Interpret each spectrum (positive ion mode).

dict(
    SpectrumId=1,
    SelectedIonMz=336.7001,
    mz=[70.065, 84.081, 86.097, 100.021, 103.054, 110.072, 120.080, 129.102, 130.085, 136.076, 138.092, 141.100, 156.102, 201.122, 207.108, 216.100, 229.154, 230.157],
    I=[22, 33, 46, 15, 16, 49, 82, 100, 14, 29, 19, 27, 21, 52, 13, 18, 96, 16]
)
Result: Low-mass fragments fit 86.097 C5H12N+, 84.081 C5H10N+, 70.065 C4H8N+. Often a marker: 84.081 (lysine or pipecolate immonium), 70.065 (proline immonium); isomers are possible. Formula: undetermined. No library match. Eluted at 179 s.

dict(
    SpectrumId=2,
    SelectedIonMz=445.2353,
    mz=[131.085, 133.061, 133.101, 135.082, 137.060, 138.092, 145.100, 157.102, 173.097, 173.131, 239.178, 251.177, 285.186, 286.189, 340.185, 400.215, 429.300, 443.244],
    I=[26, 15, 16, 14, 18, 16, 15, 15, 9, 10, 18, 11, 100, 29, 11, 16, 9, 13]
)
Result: Precursor loses CH3NO to 400.215. Tentative formulas, best first: C24H33N2O6+ (score 0.50, explains 92%). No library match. Eluted at 283 s.

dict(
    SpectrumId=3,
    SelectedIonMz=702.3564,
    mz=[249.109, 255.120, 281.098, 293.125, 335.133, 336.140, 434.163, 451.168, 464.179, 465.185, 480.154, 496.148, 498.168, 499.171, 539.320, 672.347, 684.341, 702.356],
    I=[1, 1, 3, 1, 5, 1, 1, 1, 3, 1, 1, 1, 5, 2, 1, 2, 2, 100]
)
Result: Precursor loses H2O to 684.341, CH2O to 672.347. Formula: undetermined. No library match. Eluted at 376 s.

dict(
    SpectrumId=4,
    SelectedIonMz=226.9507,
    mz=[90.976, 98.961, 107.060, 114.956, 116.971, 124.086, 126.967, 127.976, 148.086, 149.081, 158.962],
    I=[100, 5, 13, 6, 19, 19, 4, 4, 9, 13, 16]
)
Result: Reads as salt cluster ion (C3HO4F3Na3+). A better scan would help confirm this. Eluted at 736 s.

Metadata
Sample origin: Mus musculus
Mass spectrometer: maXis
Preparation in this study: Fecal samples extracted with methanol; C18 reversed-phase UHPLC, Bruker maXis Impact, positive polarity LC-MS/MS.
Material: feces
Extract: methanol
Method: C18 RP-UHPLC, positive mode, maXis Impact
Study: SEED Mouse Fecal
MassIVE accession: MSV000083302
